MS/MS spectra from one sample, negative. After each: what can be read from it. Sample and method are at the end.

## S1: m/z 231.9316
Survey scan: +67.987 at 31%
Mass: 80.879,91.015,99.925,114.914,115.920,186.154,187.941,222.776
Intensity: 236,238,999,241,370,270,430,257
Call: Reads as inorganic or metal-containing ion. RT 3.7 min. Collision energy 57.

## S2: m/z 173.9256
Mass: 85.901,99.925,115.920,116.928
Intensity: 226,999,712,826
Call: Reads as metal adduct ion. RT 3.7 min. Collision energy 57.

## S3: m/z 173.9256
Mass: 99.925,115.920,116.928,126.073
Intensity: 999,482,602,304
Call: Reads as metal adduct ion. RT 3.7 min. Collision energy 57.

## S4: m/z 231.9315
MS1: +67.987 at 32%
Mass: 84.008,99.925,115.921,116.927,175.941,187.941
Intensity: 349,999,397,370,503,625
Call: Reads as inorganic or metal-containing ion. RT 3.8 min. Collision energy 57.

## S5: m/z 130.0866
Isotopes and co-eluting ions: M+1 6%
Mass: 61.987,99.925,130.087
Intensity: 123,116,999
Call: Best ion formula, uncertain: C6H12NO2-. This scan alone may not settle the call. RT 3.6 min. Collision energy 57.

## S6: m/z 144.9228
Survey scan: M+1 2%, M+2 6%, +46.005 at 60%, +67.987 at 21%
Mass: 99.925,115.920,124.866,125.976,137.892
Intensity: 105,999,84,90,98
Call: Reads as inorganic or metal-containing ion. RT 3.6 min. Collision energy 57.

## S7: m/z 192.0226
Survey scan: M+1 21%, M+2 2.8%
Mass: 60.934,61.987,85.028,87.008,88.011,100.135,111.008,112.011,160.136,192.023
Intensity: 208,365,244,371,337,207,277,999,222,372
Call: Best ion formula, uncertain: C6H7O7-. What was isolated is the M+1 isotope of that ion. RT 3.8 min. Collision energy 57.

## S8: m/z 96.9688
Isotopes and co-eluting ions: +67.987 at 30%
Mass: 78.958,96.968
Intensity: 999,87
label: CClO2- loss of H2O,CH2ClO3- (precursor)
Call: Best ion formula, uncertain: CH2ClO3-. This scan alone may not settle the call. RT 3.8 min. Collision energy 57.

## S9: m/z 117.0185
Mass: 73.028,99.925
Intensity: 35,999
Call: Ion formula C4H5O4-; adduct and structure open. The spectrum may be mixed. RT 3.7 min. Collision energy 57.

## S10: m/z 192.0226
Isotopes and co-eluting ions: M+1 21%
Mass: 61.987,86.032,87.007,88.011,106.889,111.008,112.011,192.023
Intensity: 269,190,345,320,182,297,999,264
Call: Best ion formula, uncertain: C6H7O7-. What was isolated is the M+1 isotope of that ion. RT 3.6 min. Collision energy 57.

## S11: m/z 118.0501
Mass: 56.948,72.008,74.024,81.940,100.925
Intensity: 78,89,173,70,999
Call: Ion formula C4H8NO3-; adduct and structure open. This scan alone may not settle the call. The spectrum may be mixed. RT 3.7 min. Collision energy 57.

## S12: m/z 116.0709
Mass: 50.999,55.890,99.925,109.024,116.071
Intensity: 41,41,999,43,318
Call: Best ion formula, uncertain: C5H10NO2-. The spectrum may be mixed. RT 3.8 min. Collision energy 57.

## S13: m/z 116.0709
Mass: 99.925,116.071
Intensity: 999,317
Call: Ion formula C5H10NO2-; adduct and structure open. This scan alone may not settle the call. The spectrum may be mixed. RT 3.7 min. Collision energy 57.

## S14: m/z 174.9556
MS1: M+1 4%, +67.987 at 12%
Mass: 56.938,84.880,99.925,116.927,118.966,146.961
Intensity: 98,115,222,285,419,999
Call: Reads as inorganic or metal-containing ion. RT 3.6 min. Collision energy 57.

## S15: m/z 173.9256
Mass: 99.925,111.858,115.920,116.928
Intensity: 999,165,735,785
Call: Reads as metal adduct ion. RT 3.6 min. Collision energy 57.

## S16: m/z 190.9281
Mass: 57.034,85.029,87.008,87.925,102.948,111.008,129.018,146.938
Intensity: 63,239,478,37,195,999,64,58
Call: Reads as inorganic or metal-containing ion. This scan alone may not settle the call. The spectrum may be mixed. RT 3.7 min. Collision energy 57.

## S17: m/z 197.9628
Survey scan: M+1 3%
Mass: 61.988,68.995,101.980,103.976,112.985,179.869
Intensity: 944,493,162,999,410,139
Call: Likely salt cluster ion: C2NO5F3Na-. RT 3.7 min. Collision energy 57.

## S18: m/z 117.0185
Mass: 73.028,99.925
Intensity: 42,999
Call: Ion formula C4H5O4-; adduct and structure open. The spectrum may be mixed. RT 3.8 min. Collision energy 57.

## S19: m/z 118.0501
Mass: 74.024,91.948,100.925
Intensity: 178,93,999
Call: Best ion formula, uncertain: C4H8NO3-. The spectrum may be mixed. RT 3.8 min. Collision energy 57.

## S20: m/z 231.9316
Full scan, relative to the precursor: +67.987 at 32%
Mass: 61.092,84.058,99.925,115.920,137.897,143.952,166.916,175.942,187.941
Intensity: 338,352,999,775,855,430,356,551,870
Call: Reads as inorganic or metal-containing ion. RT 3.6 min. Collision energy 57.

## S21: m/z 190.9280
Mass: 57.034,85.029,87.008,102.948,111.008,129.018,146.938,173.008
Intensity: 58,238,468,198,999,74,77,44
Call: Reads as inorganic or metal-containing ion. This scan alone may not settle the call. The spectrum may be mixed. RT 3.7 min. Collision energy 57.

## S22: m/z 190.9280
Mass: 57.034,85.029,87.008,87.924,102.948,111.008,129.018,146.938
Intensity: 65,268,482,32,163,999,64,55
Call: Reads as inorganic or metal-containing ion. This scan alone may not settle the call. The spectrum may be mixed. RT 3.6 min. Collision energy 57.

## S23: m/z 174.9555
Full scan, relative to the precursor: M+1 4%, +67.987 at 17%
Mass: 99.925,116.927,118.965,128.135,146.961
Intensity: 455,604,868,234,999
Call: Reads as inorganic or metal-containing ion. RT 3.6 min. Collision energy 57.

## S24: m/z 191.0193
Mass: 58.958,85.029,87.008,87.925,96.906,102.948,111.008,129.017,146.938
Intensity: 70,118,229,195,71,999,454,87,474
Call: Ion formula C6H7O7-; adduct and structure open. Much of the strong signal is not assigned to this ion. The spectrum may be mixed. RT 3.8 min. Collision energy 57.

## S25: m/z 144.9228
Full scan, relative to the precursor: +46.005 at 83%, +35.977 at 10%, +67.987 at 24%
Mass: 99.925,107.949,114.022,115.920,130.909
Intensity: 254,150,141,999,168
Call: Reads as inorganic or metal-containing ion. RT 3.7 min. Collision energy 57.

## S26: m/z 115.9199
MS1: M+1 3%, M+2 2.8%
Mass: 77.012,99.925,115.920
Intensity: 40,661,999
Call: Reads as inorganic or metal-containing ion. This scan alone may not settle the call. RT 3.7 min. Collision energy 57.

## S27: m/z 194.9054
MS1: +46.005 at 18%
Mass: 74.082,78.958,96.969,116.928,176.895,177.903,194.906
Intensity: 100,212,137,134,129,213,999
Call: Reads as inorganic or metal-containing ion. RT 3.7 min. Collision energy 57.

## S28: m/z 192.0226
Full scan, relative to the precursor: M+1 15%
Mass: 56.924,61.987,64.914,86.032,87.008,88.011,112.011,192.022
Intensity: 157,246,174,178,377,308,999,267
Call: Best ion formula, uncertain: C6H7O7-. What was isolated is the M+1 isotope of that ion. RT 3.7 min. Collision energy 57.

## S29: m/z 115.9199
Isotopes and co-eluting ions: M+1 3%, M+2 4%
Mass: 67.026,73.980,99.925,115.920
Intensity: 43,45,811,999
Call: Reads as inorganic or metal-containing ion. This scan alone may not settle the call. RT 3.7 min. Collision energy 57.

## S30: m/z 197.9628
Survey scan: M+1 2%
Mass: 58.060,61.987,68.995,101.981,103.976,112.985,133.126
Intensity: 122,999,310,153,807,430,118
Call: Likely salt cluster ion: C2NO5F3Na-. RT 3.6 min. Collision energy 57.

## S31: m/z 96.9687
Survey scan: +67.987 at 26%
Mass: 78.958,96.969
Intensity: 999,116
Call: Reads as inorganic or metal-containing ion. RT 3.6 min. Collision energy 57.

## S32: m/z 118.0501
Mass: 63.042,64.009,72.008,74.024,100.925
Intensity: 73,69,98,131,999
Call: Ion formula C4H8NO3-; adduct and structure open. This scan alone may not settle the call. The spectrum may be mixed. RT 3.6 min. Collision energy 57.

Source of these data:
Acquired on: Thermo Q Exactive HF hybrid Orbitrap
Study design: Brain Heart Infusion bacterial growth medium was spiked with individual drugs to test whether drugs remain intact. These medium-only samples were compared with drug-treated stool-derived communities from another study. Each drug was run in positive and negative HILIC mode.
Sample: run type: pooled QC; sample source: bacterial growth media; factor: Pool; material: Media; chromatography: HILIC; ACQUITY UPLC BEH Amide (150 x 2.1mm,1.7um)
Study: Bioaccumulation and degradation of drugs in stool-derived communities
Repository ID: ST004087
